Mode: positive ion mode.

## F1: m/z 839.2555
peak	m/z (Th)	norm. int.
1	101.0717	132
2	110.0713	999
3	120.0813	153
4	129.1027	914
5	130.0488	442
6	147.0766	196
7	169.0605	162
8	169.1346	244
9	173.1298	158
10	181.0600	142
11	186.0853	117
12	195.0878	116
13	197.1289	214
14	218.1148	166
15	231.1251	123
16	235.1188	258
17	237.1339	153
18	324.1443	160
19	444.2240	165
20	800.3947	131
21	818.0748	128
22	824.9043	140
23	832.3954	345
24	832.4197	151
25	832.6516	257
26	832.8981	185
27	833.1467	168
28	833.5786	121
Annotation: Small ions: 169.1346 C9H17N2O+, 169.0605 C7H9N2O3+, 147.0766 C5H11N2O3+, 129.1027 C6H13N2O+, 120.0813 C8H10N+, 110.0713 C5H8N3+, 101.0717 C4H9N2O+. Commonly read as 120.0813 (phenylalanine immonium), 110.0713 (histidine immonium), though other structures fit. The spectrum may be mixed. RT 13.9 min. CE 15.

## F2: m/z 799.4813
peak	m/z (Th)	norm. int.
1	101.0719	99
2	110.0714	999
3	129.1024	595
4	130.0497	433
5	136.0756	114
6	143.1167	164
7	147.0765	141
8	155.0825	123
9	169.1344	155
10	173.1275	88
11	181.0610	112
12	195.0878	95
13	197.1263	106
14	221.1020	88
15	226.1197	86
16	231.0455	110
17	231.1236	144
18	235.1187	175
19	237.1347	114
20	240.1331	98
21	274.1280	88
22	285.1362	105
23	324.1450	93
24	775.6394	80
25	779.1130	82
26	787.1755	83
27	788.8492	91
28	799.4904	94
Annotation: Small ions: 169.1344 C9H17N2O+, 147.0765 C5H11N2O3+, 130.0497 C5H8NO3+, 101.0719 C4H9N2O+. The spectrum may be mixed. RT 13.9 min. CE 15.

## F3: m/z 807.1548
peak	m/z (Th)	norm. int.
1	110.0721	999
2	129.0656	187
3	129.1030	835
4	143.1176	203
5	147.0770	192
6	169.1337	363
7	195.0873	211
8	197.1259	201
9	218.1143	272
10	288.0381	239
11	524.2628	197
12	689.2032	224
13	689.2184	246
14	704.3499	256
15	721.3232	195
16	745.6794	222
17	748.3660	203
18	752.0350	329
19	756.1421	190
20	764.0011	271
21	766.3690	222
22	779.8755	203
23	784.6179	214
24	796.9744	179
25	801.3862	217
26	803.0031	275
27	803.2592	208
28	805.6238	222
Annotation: Small ions: 129.1030 C6H13N2O+, 129.0656 C5H9N2O2+. The spectrum may be mixed. RT 13.9 min. CE 15.

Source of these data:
Mass spectrometer: Waters SYNAPT G2-S
